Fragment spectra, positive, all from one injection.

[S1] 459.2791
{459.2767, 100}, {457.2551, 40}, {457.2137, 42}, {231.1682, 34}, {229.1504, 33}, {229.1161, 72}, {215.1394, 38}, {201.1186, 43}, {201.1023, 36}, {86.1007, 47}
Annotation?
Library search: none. No confident formula. Retention time: 2.6 min.

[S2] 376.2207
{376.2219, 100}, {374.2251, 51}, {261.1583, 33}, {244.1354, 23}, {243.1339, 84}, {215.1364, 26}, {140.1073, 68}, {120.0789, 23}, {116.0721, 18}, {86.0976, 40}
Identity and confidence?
Ion formula C20H30N3O4+; adduct and structure open. This scan alone may not settle the call. Retention time: 2.6 min.

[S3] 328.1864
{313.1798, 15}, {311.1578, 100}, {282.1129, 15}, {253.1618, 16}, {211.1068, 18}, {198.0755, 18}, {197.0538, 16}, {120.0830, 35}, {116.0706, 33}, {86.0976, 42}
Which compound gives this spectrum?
Ion formula probably C15H26N3O5+. Another ion of the same compound would help confirm this. Retention time: 2.6 min.

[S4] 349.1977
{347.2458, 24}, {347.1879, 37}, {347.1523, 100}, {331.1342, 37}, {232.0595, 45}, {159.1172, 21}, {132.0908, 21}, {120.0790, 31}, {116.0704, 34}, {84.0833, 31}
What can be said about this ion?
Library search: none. No confident formula. Small ions: 159.1172 C12H15+, 116.0704 C5H10NO2+. Retention time: 2.7 min.

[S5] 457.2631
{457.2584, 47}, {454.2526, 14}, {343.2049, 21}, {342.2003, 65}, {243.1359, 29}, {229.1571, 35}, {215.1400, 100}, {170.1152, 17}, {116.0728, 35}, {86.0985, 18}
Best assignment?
Ion formula probably C21H37N4O7+. This scan alone may not settle the call. Retention time: 2.7 min.

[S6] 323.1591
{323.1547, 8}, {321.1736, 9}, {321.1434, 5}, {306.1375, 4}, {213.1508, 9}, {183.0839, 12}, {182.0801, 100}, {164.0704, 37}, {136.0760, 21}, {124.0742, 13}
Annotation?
Ion formula probably C16H23N2O5+. This scan alone may not settle the call. Retention time: 2.7 min.

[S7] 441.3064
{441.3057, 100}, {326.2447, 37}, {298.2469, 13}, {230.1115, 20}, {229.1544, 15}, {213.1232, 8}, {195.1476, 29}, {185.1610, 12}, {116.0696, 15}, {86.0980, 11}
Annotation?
Ion formula C22H41N4O5+; adduct and structure open. This scan alone may not settle the call. Retention time: 2.7 min.

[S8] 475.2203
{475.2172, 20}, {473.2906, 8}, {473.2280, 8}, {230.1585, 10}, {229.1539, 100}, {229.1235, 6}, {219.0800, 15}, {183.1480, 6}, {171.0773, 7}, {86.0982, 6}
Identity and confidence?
Ion formula probably C20H35N4O7S+. Confidence 0.59. Retention time: 2.7 min.
Annotated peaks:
  475.2172 C20H35N4O7S+ (precursor)
  229.1539 C11H21N2O3+
  171.0773 C7H11N2O3+

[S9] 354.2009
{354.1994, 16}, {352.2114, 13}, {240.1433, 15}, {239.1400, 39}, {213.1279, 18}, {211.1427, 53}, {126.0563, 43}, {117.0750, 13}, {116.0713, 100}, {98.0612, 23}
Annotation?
Ion formula probably C17H28N3O5+. This scan alone may not settle the call. Retention time: 2.7 min.

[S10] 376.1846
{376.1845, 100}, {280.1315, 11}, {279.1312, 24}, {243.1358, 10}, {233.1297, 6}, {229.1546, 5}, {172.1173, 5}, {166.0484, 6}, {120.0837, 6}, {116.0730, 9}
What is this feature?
Ion formula probably C19H26N3O5+. This scan alone may not settle the call. Retention time: 2.8 min.

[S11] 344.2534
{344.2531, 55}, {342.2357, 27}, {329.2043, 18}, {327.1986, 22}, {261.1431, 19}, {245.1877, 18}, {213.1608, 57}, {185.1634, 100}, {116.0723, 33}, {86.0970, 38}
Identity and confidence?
Ion formula C17H34N3O4+; adduct and structure open. This scan alone may not settle the call. Retention time: 2.8 min.

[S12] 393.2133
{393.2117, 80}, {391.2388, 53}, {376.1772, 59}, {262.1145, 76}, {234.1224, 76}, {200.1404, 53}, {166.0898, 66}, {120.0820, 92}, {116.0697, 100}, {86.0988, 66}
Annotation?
Ion formula probably C19H29N4O5+. This scan alone may not settle the call. Retention time: 2.8 min.

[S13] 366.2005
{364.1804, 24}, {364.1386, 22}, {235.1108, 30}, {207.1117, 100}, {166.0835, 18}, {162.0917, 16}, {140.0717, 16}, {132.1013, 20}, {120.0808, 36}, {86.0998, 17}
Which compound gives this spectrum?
C18H28N3O5+; most likely C18H27N3O5 as [M+H]+. No structure assigned. Retention time: 2.8 min.

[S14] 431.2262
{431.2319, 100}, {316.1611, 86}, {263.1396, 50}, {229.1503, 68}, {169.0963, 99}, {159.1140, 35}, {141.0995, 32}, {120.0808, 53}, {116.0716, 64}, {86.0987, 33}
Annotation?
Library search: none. No confident formula. Small ions: 120.0808 C8H10N+. Possible markers: 120.0808 (phenylalanine immonium). Retention time: 2.8 min.

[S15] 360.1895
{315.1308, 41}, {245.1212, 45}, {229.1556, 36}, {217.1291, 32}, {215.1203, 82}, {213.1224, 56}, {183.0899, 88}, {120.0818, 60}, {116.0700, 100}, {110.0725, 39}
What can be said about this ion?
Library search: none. No confident formula. Small ions: 116.0700 C5H10NO2+. Retention time: 2.8 min.

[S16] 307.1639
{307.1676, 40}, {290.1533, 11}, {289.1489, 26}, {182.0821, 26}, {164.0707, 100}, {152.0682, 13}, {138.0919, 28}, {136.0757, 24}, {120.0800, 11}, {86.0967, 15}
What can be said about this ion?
Ion formula probably C16H23N2O4+. Confidence 0.62. Retention time: 2.9 min.
Annotated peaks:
  307.1676 C16H23N2O4+ (precursor)
  182.0821 C9H12NO3+
  164.0707 C9H10NO2+
  138.0919 C8H12NO+
  136.0757 C8H10NO+
  120.0800 C8H10N+
  86.0967 C5H12N+

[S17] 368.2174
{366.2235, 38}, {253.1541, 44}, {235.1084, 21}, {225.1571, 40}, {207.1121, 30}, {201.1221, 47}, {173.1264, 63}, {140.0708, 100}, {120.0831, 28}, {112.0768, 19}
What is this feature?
Ion formula probably C18H30N3O5+. This scan alone may not settle the call. Retention time: 2.9 min.

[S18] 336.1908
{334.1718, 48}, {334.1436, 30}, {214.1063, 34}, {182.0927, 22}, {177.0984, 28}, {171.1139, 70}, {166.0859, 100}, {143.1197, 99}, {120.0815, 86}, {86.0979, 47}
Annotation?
C17H26N3O4+; most likely C17H25N3O4 as [M+H]+. No structure assigned. Retention time: 2.9 min.

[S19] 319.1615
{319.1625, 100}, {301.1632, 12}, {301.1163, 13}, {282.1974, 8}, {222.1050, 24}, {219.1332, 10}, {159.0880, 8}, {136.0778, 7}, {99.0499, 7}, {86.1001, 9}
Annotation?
Ion formula probably C15H24N2NaO4+. This scan alone may not settle the call. Retention time: 2.9 min.

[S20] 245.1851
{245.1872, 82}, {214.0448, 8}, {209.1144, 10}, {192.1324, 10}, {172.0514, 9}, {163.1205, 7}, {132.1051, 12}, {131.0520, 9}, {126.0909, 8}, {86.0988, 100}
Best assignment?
Ion formula C12H25N2O3+; adduct and structure open. Much of the strong signal is not assigned to this ion. Retention time: 2.9 min.

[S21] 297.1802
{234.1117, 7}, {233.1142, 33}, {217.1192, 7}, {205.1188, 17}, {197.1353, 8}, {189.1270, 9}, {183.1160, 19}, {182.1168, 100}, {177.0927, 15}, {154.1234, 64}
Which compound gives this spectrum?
Ion formula probably C15H25N2O4+. Confidence 0.70. Retention time: 2.9 min.
Annotated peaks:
  234.1117 C13H16NO3+ loss of C2H9NO
  217.1192 C9H17N2O4+ loss of C6H8
  205.1188 C8H17N2O4+ loss of C7H8
  189.1270 C13H17O+
  183.1160 C14H15+
  182.1168 C10H16NO2+
  154.1234 C9H16NO+

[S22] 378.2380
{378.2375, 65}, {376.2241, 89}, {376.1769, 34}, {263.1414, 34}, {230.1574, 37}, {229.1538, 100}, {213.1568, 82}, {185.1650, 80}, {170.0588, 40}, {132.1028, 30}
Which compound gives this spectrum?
C20H32N3O4+; most likely C20H31N3O4 as [M+H]+. No structure assigned. Retention time: 3.0 min.

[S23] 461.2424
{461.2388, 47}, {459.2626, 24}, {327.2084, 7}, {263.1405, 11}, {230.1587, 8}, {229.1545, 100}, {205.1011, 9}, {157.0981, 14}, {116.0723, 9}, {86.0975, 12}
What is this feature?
Ion formula probably C28H33N2O4+. Confidence 0.57. Retention time: 3.0 min.
Annotated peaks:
  461.2388 C28H33N2O4+ (precursor)
  229.1545 C11H21N2O3+
  205.1011 C16H13+
  157.0981 C7H13N2O2+

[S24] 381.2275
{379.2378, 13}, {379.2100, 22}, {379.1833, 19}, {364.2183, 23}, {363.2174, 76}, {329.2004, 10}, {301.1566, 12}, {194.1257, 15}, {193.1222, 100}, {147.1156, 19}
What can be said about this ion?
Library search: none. Candidate ion formulas, none certain: C21H33O6+ (score 0.35, explains 29%); C22H29N4O2+ (score 0.21, explains 35%). Losses from the precursor: H2O to 363.2174. Retention time: 3.0 min.

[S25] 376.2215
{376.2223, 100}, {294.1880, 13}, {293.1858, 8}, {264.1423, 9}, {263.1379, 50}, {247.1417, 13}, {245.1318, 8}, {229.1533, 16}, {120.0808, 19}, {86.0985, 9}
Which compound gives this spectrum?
Ion formula probably C20H30N3O4+. Confidence 0.58. Retention time: 3.0 min.
Annotated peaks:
  376.2223 C20H30N3O4+ (precursor)
  293.1858 C16H25N2O3+ loss of C4H5NO
  263.1379 C14H19N2O3+
  245.1318 C19H17+
  120.0808 C8H10N+
Chance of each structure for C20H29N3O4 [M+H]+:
  Phe-Pro-Ile, CCC(C)C(NC(=O)C1CCCN1C(=O)C(N)Cc1ccccc1)C(=O)O: 14%
  Ile-Pro-Phe, CCC(C)C(N)C(=O)N1CCCC1C(=O)NC(Cc1ccccc1)C(=O)O: 9%
  Ile-Phe-Pro, CCC(C)C(N)C(=O)NC(Cc1ccccc1)C(=O)N1CCCC1C(=O)O: 9%
  Leu-Pro-Phe, CC(C)CC(N)C(=O)N1CCCC1C(=O)NC(Cc1ccccc1)C(=O)O: 9%
  other: 59%

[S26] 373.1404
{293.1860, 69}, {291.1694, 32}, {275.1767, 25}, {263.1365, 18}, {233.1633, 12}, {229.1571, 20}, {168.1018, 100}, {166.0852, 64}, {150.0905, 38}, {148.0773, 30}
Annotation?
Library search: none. No confident formula. Retention time: 3.0 min.

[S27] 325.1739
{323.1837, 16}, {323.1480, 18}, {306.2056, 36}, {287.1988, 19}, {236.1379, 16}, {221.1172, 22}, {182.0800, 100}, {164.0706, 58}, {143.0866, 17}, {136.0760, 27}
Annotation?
Ion formula probably C16H25N2O5+. Another ion of the same compound would help confirm this. Retention time: 3.0 min.

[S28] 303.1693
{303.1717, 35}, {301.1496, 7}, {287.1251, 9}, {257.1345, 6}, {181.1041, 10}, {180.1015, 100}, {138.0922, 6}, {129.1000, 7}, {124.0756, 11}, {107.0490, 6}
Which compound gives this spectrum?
C17H23N2O3+; most likely C17H22N2O3 as [M+H]+. No structure assigned. Confidence 0.83. Retention time: 3.1 min.
Annotated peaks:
  303.1717 C17H23N2O3+ (precursor)
  180.1015 C10H14NO2+
  138.0922 C8H12NO+
  124.0756 C7H10NO+
  107.0490 C7H7O+

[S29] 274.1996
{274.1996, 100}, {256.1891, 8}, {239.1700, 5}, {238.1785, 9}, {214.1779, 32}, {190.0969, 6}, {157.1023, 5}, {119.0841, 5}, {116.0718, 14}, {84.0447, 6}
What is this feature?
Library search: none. No confident formula. Losses from the precursor: H2O to 256.1891, 2 H2O to 238.1785. Small ions: 84.0447 C4H6NO+. Possible markers: 84.0447 (glutamate or glutamine fragment). Retention time: 3.1 min.

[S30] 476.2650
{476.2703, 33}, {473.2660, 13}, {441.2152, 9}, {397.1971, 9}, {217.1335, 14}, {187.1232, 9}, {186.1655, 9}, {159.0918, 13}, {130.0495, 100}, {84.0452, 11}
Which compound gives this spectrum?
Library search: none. No confident formula. Small ions: 159.0918 C10H11N2+, 130.0495 C5H8NO3+, 84.0452 C4H6NO+. Retention time: 3.1 min.

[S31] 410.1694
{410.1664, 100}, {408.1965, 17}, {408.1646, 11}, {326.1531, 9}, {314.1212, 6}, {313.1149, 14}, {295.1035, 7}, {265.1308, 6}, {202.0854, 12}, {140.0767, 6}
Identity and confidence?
Ion formula probably C20H25N3NaO5+. Another ion of the same compound would help confirm this. Retention time: 3.1 min.

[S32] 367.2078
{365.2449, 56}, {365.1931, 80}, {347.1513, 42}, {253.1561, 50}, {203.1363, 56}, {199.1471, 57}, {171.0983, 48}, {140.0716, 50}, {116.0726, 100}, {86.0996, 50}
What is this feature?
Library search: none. No confident formula. Retention time: 3.1 min.

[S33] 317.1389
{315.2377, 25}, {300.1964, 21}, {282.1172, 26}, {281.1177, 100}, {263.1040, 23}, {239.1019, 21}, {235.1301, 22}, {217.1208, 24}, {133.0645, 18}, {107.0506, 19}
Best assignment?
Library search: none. No confident formula. Losses from the precursor: 2 H2O to 281.1177. Retention time: 3.1 min.

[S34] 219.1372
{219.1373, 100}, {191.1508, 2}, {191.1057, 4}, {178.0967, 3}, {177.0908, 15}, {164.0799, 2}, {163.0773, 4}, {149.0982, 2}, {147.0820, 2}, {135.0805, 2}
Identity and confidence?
C14H19O2+; most likely C14H18O2 as [M+H]+. No structure assigned. Confidence 0.70. Retention time: 3.2 min.
Annotated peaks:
  219.1373 C14H19O2+ (precursor)
  191.1057 C12H15O2+ loss of C2H4
  177.0908 C11H13O2+ loss of C3H6
  135.0805 C9H11O+ loss of C5H8O

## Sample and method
Organism: Mus musculus
MS platform: maXis
Treatment: high-fat diet
Antibiotics: none
Material: feces
Method: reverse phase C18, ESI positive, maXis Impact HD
Health: NASH driven HCC, TGFbRflox/flox
Strain: FVB
Extract: ethanol-water (9:1)
Time: 5 months
Project: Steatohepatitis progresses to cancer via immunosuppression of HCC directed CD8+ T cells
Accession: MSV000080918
